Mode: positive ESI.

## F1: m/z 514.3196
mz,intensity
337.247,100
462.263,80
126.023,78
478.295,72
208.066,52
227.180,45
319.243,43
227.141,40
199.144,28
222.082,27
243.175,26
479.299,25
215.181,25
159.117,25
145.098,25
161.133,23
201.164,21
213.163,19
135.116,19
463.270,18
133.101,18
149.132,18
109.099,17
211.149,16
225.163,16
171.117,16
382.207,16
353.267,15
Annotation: C27H48NO6S+; most likely C27H47NO6S as [M+H]+. No structure assigned. Likely class: Steroids and steroid derivatives. RT = 5.1 min.
Peak formulas, by exact mass: 109.099 = C8H13+ | 126.023 = C2H8NO3S+ | 133.101 = C10H13+ | 135.116 = C10H15+ | 149.132 = C11H17+ | 159.117 = C12H15+ | 161.133 = C12H17+ | 171.117 = C13H15+ | 201.164 = C15H21+ | 211.149 = C16H19+ | 213.163 = C16H21+ | 225.163 = C17H21+ | 227.141 = C16H19O+ | 353.267 = C21H37O4+ | 382.207 = C20H32NO4S+ | 462.263 = C26H40NO4S+ | 478.295 = C27H44NO4S+
Chance of each structure for C27H47NO6S [M+H]+: CC1CC2CC(O)CCC2(C)C2CC(O)C3(C)C(C(C)CCC(=O)NCCS(=O)(=O)O)CCC3C12 (in silico), p=0.08 | CC(CCC(=O)NCCS(=O)(=O)O)C1CCC2C3CCC4CC(O)CC(C)C4(C)C3CC(O)C12C, p=0.06 | CC(CCC(=O)NCCS(=O)(=O)O)C1CCC2(C)C3C(O)CC4CC(O)CCC4(C)C3CCC12C, p=0.04 | other, p=0.82

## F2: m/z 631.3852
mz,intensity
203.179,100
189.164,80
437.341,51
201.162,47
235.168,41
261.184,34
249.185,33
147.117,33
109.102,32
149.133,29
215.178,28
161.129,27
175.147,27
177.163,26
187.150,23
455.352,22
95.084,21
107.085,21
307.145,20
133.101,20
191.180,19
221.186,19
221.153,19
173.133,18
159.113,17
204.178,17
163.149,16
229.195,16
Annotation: [M+H-H2O]+ of C36H56O10; a weak lead is CC1(C)CCC2(C(=O)O)CCC3(C)C(=CCC4C5(C)CCC(OC6OC(C(=O)O)C(O)C(O)C6O)C(C)(CO)C5CCC43C)C2C1 or something close to it. RT = 5.2 min.
Peak formulas, by exact mass: 107.085 = C8H11+ | 109.102 = C8H13+ | 133.101 = C10H13+ | 147.117 = C11H15+ | 149.133 = C11H17+ | 163.149 = C12H19+ | 173.133 = C13H17+ | 175.147 = C13H19+ | 177.163 = C13H21+ | 189.164 = C14H21+ | 191.180 = C14H23+ | 201.162 = C15H21+ | 203.179 = C15H23+ | 215.178 = C16H23+ | 221.153 = C14H21O2+ | 229.195 = C17H25+ | 235.168 = C15H23O2+ | 249.185 = C16H25O2+ | 261.184 = C17H25O2+ | 307.145 = C24H19+ | 437.341 = C30H45O2+ | 455.352 = C30H47O3+
Chance of each structure for C36H56O10 [M+H-H2O]+: CC1(C)CCC2(C(=O)O)CCC3(C)C(=CCC4C5(C)CCC(OC6OC(C(=O)O)C(O)C(O)C6O)C(C)(CO)C5CCC43C)C2C1, p=0.26 | other, p=0.74

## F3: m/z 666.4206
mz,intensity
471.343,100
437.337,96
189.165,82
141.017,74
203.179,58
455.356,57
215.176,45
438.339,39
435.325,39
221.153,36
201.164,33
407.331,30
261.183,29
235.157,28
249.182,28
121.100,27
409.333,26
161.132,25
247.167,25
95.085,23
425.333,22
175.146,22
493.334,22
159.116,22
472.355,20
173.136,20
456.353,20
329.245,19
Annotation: Tentative composition C36H60NO10+. RT = 5.2 min.
Peak formulas, by exact mass: 95.085 = C7H11+ | 121.100 = C9H13+ | 141.017 = C6H5O4+ | 159.116 = C12H15+ | 161.132 = C12H17+ | 175.146 = C13H19+ | 189.165 = C14H21+ | 201.164 = C15H21+ | 203.179 = C15H23+ | 221.153 = C14H21O2+ | 247.167 = C16H23O2+ | 249.182 = C16H25O2+ | 261.183 = C17H25O2+ | 329.245 = C22H33O2+ | 407.331 = C29H43O+ | 437.337 = C30H45O2+ | 471.343 = C30H47O4+ | 472.355 = C33H46NO+ | 493.334 = C25H49O9+

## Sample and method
Source given for the study: animalia
Acquired on: maXis
Preparation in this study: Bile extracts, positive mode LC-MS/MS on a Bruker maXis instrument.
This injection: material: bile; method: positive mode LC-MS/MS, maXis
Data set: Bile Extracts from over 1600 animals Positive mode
